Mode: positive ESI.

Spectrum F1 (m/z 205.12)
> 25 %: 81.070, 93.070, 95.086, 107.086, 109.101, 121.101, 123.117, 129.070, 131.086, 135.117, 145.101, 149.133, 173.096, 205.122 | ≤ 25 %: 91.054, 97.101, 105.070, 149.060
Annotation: Fragments with one fitting formula: 149.133 C11H17+, 135.117 C10H15+, 131.086 C10H11+, 129.070 C10H9+, 123.117 C9H15+, 121.101 C9H13+, 109.101 C8H13+, 107.086 C8H11+, 97.101 C7H13+, 95.086 C7H11+, 93.070 C7H9+, 81.070 C6H9+. Formula: undetermined. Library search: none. Observed at 8.4 min.

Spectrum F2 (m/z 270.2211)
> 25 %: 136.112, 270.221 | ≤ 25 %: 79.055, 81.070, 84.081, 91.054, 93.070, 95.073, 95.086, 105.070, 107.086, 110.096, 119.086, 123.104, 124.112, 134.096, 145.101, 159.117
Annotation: Fragments with one fitting formula: 136.112 C9H14N+, 134.096 C9H12N+, 124.112 C8H14N+, 119.086 C9H11+, 110.096 C7H12N+, 105.070 C8H9+, 93.070 C7H9+, 91.054 C7H7+, 84.081 C5H10N+, 81.070 C6H9+. Formula: undetermined. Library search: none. Observed at 8.5 min.

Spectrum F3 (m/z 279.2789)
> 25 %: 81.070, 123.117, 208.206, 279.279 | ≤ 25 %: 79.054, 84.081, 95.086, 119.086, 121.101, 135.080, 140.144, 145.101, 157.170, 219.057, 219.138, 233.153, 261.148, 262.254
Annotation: Fragments with one fitting formula: 157.170 C9H21N2+, 140.144 C9H18N+, 123.117 C9H15+, 121.101 C9H13+, 95.086 C7H11+, 84.081 C5H10N+, 81.070 C6H9+, 79.054 C6H7+. Formula: undetermined. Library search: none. Observed at 8.4 min.

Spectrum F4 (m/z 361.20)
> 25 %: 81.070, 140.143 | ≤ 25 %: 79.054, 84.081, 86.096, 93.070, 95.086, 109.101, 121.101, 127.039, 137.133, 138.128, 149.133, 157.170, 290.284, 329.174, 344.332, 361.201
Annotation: Fragments with one fitting formula: 157.170 C9H21N2+, 149.133 C11H17+, 140.143 C9H18N+, 138.128 C9H16N+, 137.133 C10H17+, 127.039 C6H7O3+, 121.101 C9H13+, 109.101 C8H13+, 95.086 C7H11+, 86.096 C5H12N+, 84.081 C5H10N+, 81.070 C6H9+. Formula: undetermined. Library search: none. Observed at 8.4 min.

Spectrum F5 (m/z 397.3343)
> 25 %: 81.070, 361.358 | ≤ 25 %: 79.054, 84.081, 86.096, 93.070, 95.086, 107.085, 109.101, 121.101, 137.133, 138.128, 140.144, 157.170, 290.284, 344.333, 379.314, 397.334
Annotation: Fragments with one fitting formula: 157.170 C9H21N2+, 140.144 C9H18N+, 137.133 C10H17+, 95.086 C7H11+, 81.070 C6H9+. Formula: undetermined. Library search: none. Observed at 8.4 min.

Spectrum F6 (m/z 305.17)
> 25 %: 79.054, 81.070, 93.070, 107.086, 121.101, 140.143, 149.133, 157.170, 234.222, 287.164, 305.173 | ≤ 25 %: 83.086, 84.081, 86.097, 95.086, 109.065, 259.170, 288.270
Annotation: Fragments with one fitting formula: 157.170 C9H21N2+, 149.133 C11H17+, 140.143 C9H18N+, 121.101 C9H13+, 109.065 C7H9O+, 107.086 C8H11+, 95.086 C7H11+, 93.070 C7H9+, 86.097 C5H12N+, 84.081 C5H10N+, 83.086 C6H11+, 81.070 C6H9+, 79.054 C6H7+. Commonly read as 86.097 (leucine or isoleucine immonium), 84.081 (lysine or pipecolate immonium), though other structures fit. Formula: undetermined. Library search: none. Observed at 8.5 min.

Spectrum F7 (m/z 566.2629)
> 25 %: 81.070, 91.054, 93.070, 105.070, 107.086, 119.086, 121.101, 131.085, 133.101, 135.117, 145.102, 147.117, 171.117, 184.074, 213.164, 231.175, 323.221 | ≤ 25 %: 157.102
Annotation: Fragments with one fitting formula: 171.117 C13H15+, 147.117 C11H15+, 135.117 C10H15+, 131.085 C10H11+, 121.101 C9H13+, 119.086 C9H11+, 107.086 C8H11+, 105.070 C8H9+, 93.070 C7H9+, 91.054 C7H7+, 81.070 C6H9+. Commonly read as 91.054 (benzyl or tropylium), though other structures fit. Formula: undetermined. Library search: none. Observed at 8.5 min.

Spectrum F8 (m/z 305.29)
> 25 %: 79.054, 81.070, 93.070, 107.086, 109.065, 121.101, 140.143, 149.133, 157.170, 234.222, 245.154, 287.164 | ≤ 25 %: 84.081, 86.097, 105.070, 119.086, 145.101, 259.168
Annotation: Fragments with one fitting formula: 157.170 C9H21N2+, 105.070 C8H9+, 93.070 C7H9+, 86.097 C5H12N+, 84.081 C5H10N+, 81.070 C6H9+, 79.054 C6H7+. Commonly read as 86.097 (leucine or isoleucine immonium), 84.081 (lysine or pipecolate immonium), though other structures fit. Formula: undetermined. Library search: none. Observed at 8.6 min.

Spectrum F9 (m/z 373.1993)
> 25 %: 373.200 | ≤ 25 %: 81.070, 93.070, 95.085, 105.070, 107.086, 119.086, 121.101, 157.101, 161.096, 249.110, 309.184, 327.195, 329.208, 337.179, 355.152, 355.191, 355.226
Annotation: Fragments with one fitting formula: 121.101 C9H13+, 119.086 C9H11+, 107.086 C8H11+, 105.070 C8H9+, 95.085 C7H11+, 93.070 C7H9+, 81.070 C6H9+. Formula: undetermined. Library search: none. Observed at 8.7 min.

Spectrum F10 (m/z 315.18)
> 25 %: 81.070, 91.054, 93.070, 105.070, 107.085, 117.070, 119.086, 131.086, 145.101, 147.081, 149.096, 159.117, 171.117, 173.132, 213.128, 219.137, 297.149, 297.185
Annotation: Fragments with one fitting formula: 159.117 C12H15+, 149.096 C10H13O+, 119.086 C9H11+, 107.085 C8H11+, 105.070 C8H9+, 93.070 C7H9+, 91.054 C7H7+, 81.070 C6H9+. Commonly read as 91.054 (benzyl or tropylium), though other structures fit. Formula: undetermined. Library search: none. Observed at 8.3 min.

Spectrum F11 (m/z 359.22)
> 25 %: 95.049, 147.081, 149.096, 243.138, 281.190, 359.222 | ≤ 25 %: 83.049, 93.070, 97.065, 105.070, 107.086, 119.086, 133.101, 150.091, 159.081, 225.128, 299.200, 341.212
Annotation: Fragments with one fitting formula: 150.091 C9H12NO+, 149.096 C10H13O+, 119.086 C9H11+, 107.086 C8H11+, 105.070 C8H9+, 97.065 C6H9O+, 95.049 C6H7O+, 93.070 C7H9+, 83.049 C5H7O+. Formula: undetermined. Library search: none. Observed at 8.3 min.

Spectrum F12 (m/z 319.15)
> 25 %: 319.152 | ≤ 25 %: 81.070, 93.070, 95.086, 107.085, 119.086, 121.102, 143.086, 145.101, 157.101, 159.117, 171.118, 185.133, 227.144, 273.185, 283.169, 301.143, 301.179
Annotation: Fragments with one fitting formula: 171.118 C13H15+, 159.117 C12H15+, 143.086 C11H11+, 121.102 C9H13+, 119.086 C9H11+, 107.085 C8H11+, 95.086 C7H11+, 93.070 C7H9+, 81.070 C6H9+. Formula: undetermined. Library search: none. Observed at 8.3 min.

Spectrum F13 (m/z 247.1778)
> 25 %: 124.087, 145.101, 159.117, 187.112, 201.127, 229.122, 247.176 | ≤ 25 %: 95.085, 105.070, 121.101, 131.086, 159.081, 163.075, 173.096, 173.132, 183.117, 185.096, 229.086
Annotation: Fragments with one fitting formula: 121.101 C9H13+, 95.085 C7H11+. Formula: undetermined. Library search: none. Observed at 8.4 min.

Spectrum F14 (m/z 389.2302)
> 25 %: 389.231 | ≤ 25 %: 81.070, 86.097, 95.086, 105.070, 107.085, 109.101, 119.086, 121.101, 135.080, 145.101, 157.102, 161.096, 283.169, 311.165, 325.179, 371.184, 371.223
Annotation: Fragments with one fitting formula: 135.080 C9H11O+, 121.101 C9H13+, 119.086 C9H11+, 109.101 C8H13+, 107.085 C8H11+, 105.070 C8H9+, 95.086 C7H11+, 86.097 C5H12N+, 81.070 C6H9+. Commonly read as 86.097 (leucine or isoleucine immonium), though other structures fit. Formula: undetermined. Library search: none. Observed at 8.6 min.

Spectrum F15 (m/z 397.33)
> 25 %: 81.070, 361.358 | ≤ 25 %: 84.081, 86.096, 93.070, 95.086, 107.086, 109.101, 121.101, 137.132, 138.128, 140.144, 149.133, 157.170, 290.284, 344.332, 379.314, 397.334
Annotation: Fragments with one fitting formula: 157.170 C9H21N2+, 140.144 C9H18N+, 137.132 C10H17+, 95.086 C7H11+, 81.070 C6H9+. Formula: undetermined. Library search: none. Observed at 8.5 min.

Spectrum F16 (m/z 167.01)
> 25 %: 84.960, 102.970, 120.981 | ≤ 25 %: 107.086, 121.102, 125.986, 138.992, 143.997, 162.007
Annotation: Probably not a sample metabolite as such: calcium adduct ion, CaC3H8N2O2Na+. Estimated probability 0.86. Observed at 8.5 min.

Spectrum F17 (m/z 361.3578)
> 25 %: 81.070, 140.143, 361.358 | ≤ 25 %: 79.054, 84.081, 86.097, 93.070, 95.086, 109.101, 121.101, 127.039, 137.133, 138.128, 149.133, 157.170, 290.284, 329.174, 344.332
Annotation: Fragments with one fitting formula: 157.170 C9H21N2+, 140.143 C9H18N+, 138.128 C9H16N+, 137.133 C10H17+, 127.039 C6H7O3+, 121.101 C9H13+, 109.101 C8H13+, 95.086 C7H11+, 93.070 C7H9+, 86.097 C5H12N+, 84.081 C5H10N+, 81.070 C6H9+, 79.054 C6H7+. Formula: undetermined. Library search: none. Observed at 8.4 min.

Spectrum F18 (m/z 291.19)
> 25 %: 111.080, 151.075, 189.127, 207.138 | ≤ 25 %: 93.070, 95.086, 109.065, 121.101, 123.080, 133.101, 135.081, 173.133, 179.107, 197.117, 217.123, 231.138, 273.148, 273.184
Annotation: Fragments with one fitting formula: 173.133 C13H17+, 121.101 C9H13+, 111.080 C7H11O+, 95.086 C7H11+, 93.070 C7H9+. Formula: undetermined. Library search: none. Observed at 8.4 min.

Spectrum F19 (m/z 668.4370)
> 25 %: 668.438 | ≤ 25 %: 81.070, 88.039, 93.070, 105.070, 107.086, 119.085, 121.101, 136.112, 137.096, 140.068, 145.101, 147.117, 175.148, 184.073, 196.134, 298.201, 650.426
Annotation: Fragments with one fitting formula: 147.117 C11H15+, 136.112 C9H14N+, 121.101 C9H13+, 119.085 C9H11+, 107.086 C8H11+, 105.070 C8H9+, 93.070 C7H9+, 88.039 C3H6NO2+, 81.070 C6H9+. Formula: undetermined. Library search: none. Observed at 8.3 min.

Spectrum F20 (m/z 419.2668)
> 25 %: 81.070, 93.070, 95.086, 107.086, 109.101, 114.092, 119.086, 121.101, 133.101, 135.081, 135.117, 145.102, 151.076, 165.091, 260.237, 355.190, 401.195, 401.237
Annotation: Fragments with one fitting formula: 151.076 C9H11O2+, 135.117 C10H15+, 135.081 C9H11O+, 121.101 C9H13+, 119.086 C9H11+, 114.092 C6H12NO+, 109.101 C8H13+, 107.086 C8H11+, 95.086 C7H11+, 93.070 C7H9+, 81.070 C6H9+. Formula: undetermined. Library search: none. Observed at 8.4 min.

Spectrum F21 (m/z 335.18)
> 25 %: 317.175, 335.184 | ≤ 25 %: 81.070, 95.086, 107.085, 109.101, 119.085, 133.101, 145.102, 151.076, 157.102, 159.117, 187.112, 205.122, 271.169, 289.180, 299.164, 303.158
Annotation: Fragments with one fitting formula: 159.117 C12H15+, 151.076 C9H11O2+, 119.085 C9H11+, 109.101 C8H13+, 107.085 C8H11+, 95.086 C7H11+, 81.070 C6H9+. Formula: undetermined. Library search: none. Observed at 8.3 min.

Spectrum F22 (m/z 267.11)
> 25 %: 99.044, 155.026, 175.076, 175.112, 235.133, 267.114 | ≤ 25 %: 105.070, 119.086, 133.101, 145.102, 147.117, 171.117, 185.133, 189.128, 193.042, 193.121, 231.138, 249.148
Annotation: Fragments with one fitting formula: 171.117 C13H15+, 147.117 C11H15+, 119.086 C9H11+, 105.070 C8H9+, 99.044 C5H7O2+. Formula: undetermined. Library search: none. Observed at 8.6 min.

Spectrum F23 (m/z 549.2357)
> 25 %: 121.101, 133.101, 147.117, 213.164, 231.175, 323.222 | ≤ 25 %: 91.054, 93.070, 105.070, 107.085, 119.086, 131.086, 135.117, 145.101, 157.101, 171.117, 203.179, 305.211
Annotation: Fragments with one fitting formula: 171.117 C13H15+, 147.117 C11H15+, 135.117 C10H15+, 131.086 C10H11+, 121.101 C9H13+, 119.086 C9H11+, 107.085 C8H11+, 105.070 C8H9+, 93.070 C7H9+, 91.054 C7H7+. Formula: undetermined. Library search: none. Observed at 8.5 min.

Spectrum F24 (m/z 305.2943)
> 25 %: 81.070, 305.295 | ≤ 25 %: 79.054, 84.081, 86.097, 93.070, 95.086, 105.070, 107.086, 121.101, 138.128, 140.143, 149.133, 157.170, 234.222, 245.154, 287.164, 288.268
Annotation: Fragments with one fitting formula: 157.170 C9H21N2+, 149.133 C11H17+, 140.143 C9H18N+, 138.128 C9H16N+, 121.101 C9H13+, 107.086 C8H11+, 105.070 C8H9+, 95.086 C7H11+, 93.070 C7H9+, 86.097 C5H12N+, 84.081 C5H10N+, 81.070 C6H9+, 79.054 C6H7+. Commonly read as 86.097 (leucine or isoleucine immonium), 84.081 (lysine or pipecolate immonium), though other structures fit. Formula: undetermined. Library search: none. Observed at 8.5 min.

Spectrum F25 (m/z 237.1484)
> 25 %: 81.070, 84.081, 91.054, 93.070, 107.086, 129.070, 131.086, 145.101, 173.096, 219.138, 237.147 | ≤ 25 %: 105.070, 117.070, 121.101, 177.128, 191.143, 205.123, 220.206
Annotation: Fragments with one fitting formula: 131.086 C10H11+, 121.101 C9H13+, 117.070 C9H9+, 107.086 C8H11+, 105.070 C8H9+, 93.070 C7H9+, 91.054 C7H7+, 84.081 C5H10N+, 81.070 C6H9+. Commonly read as 91.054 (benzyl or tropylium), 84.081 (lysine or pipecolate immonium), though other structures fit. Formula: undetermined. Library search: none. Observed at 8.4 min.

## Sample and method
Source given for the study: environmental samples
MS platform: Q Exactive
Latitude and longitude as deposited: 34.85 N, 121.45 W
Method: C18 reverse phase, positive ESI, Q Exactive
Material: seawater dissolved organic matter
Extract: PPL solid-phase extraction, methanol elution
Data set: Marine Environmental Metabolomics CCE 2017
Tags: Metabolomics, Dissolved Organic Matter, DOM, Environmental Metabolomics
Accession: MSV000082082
